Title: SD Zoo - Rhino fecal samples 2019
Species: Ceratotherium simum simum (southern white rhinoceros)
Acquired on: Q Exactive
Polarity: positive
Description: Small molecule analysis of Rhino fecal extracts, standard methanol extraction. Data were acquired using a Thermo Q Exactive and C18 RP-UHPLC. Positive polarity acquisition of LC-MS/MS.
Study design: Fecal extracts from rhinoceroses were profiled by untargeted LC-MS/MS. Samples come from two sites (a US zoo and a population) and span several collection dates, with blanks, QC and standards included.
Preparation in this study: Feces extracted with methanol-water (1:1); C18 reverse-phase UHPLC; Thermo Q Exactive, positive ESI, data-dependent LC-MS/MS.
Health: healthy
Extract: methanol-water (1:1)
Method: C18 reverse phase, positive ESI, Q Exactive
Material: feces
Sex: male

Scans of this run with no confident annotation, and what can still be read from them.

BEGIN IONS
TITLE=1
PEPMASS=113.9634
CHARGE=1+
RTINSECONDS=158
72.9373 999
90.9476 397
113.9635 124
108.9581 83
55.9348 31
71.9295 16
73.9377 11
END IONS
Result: Likely iron adduct ion: FeC2H4NO+.

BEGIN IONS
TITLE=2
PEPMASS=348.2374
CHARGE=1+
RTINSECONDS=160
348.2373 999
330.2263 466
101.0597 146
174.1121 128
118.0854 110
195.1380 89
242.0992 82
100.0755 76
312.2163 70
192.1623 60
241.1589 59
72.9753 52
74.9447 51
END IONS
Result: Tentative composition C17H34NO6+.
Assigned peaks: 348.2373 C17H34NO6+ precursor; 330.2263 C17H32NO5+ loss of H2O; 312.2163 C17H30NO4+ loss of 2 H2O; 174.1121 C8H16NO3+; 118.0854 C5H12NO2+; 101.0597 C5H9O2+; 100.0755 C5H10NO+

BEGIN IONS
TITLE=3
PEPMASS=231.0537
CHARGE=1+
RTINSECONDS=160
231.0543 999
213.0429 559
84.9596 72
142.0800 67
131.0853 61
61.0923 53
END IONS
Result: Likely metal adduct ion. This scan alone may not settle the call.

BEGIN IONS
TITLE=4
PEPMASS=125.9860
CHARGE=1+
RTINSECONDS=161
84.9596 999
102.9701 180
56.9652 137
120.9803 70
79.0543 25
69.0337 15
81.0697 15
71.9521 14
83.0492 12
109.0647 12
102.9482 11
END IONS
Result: Likely calcium adduct ion: CaC3H4NO2+.

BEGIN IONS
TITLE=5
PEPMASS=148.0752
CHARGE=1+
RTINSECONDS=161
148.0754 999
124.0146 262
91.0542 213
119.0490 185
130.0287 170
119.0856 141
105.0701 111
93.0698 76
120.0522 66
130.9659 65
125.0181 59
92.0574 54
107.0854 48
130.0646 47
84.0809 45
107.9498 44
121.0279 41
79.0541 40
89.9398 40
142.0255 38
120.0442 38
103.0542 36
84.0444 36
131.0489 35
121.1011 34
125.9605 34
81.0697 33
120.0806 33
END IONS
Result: Tentative composition C9H10NO+.

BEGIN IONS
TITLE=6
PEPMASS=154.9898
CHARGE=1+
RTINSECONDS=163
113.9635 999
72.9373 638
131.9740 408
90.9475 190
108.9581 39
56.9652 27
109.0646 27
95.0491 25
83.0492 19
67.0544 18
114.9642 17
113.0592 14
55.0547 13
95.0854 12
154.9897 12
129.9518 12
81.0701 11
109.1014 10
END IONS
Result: Likely inorganic or metal-containing ion.

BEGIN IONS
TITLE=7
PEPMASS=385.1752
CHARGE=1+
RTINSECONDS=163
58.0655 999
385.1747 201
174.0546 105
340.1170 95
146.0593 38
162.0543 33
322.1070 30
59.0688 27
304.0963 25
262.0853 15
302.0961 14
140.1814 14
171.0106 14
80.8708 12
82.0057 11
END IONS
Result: Tentative composition C21H25N2O5+.
Assigned peaks: 385.1747 C21H25N2O5+ precursor; 340.1170 C19H18NO5+ loss of C2H7N; 174.0546 C10H8NO2+; 58.0655 C3H8N+

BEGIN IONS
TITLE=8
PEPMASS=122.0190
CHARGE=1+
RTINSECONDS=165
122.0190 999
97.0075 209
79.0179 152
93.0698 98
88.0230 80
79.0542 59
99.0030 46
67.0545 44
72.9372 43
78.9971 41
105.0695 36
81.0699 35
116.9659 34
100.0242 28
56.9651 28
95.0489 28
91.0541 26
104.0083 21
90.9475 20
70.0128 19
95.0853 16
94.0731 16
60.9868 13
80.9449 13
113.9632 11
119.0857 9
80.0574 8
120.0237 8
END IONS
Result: No confident formula. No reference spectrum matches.

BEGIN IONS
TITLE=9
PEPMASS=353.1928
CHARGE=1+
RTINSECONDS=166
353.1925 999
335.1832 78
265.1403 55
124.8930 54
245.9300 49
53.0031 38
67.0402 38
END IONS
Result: Tentative composition C17H30NaO6+.

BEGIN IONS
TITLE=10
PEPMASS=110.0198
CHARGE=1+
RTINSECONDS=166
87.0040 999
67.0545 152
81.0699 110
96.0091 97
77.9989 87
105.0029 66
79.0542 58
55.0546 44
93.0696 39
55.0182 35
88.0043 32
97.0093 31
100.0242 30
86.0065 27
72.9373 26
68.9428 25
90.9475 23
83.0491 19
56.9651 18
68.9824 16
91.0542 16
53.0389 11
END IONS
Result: Likely magnesium adduct ion: MgC2H4N3O+. This scan alone may not settle the call.

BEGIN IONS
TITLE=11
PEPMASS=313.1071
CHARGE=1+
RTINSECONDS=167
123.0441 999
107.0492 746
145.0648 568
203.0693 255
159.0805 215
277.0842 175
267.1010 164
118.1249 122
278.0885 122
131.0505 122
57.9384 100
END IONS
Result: Ion C18H17O5+, likely [M+H]+ of C18H16O5; structure open.
Assigned peaks: 267.1010 C17H15O3+ loss of CH2O2; 203.0693 C12H11O3+; 159.0805 C11H11O+; 145.0648 C10H9O+; 123.0441 C7H7O2+; 107.0492 C7H7O+

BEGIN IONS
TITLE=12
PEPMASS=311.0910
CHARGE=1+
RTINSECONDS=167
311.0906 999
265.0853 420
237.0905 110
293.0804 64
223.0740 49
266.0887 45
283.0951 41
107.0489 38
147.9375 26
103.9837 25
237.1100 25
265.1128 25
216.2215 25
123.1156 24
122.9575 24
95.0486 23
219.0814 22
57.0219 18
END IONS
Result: Ion C18H15O5+, likely [M+H]+ of C18H14O5; structure open.
Assigned peaks: 311.0906 C18H15O5+ precursor; 293.0804 C18H13O4+ loss of H2O; 265.0853 C17H13O3+ loss of CH2O2; 237.0905 C16H13O2+ loss of C2H2O3; 107.0489 C7H7O+; 95.0486 C6H7O+

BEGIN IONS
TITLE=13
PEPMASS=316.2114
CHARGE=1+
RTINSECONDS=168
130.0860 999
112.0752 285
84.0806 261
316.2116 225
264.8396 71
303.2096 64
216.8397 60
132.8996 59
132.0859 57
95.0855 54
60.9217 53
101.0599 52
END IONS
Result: Ion C16H30NO5+, likely [M+H]+ of C16H29NO5; structure open.
Assigned peaks: 316.2116 C16H30NO5+ precursor; 130.0860 C6H12NO2+; 112.0752 C6H10NO+; 101.0599 C5H9O2+; 95.0855 C7H11+; 84.0806 C5H10N+

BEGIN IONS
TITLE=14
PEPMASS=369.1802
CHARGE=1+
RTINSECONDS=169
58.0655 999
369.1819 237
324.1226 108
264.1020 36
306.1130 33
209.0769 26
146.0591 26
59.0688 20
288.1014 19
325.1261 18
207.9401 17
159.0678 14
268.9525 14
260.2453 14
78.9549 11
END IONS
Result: Ion C21H25N2O4+, likely [M+H]+ of C21H24N2O4; structure open.
Assigned peaks: 369.1819 C21H25N2O4+ precursor; 324.1226 C19H18NO4+ loss of C2H7N; 58.0655 C3H8N+

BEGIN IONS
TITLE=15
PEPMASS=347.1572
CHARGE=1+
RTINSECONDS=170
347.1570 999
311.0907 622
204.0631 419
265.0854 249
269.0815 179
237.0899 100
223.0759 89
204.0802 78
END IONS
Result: Tentative composition C16H24N2NaO5+. Another ion of the same compound would help confirm this.

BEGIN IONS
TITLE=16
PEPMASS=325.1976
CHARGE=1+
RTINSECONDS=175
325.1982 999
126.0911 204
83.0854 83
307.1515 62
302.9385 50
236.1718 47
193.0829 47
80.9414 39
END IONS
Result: Fragments with one fitting formula: 83.0854 C6H11+. No confident formula. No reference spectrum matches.

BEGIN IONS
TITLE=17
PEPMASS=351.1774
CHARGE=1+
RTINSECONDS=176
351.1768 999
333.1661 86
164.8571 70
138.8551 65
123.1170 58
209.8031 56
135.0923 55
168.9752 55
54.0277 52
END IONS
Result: Tentative composition C17H28NaO6+. This scan alone may not settle the call.

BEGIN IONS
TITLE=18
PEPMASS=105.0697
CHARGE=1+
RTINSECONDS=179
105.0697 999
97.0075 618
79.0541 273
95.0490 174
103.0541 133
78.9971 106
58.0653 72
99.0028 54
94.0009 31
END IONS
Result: Composition C8H9+; not identified further.

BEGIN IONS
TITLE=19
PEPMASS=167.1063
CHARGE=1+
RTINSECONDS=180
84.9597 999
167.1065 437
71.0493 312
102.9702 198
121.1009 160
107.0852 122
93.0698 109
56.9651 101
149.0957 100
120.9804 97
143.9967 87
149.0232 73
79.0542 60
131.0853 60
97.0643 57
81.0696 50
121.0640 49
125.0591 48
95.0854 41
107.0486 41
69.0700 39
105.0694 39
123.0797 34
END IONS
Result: Composition C10H15O2+; not identified further.
